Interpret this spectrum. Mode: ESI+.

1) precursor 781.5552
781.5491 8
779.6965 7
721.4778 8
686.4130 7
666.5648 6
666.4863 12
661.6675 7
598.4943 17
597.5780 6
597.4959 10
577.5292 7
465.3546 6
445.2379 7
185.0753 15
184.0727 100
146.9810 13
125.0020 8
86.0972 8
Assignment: A weak lead: PC 36:5, C44H78NO8P, [M+H]+. What was isolated is the M+1 isotope of that ion. Eluted at 8.7 min.

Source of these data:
Mass spectrometer: maXis
Study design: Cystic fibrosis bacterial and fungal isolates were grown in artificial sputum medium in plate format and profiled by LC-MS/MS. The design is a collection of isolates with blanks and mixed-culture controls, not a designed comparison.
Run type: blank
Dataset: CF Strains ASM Media
Repository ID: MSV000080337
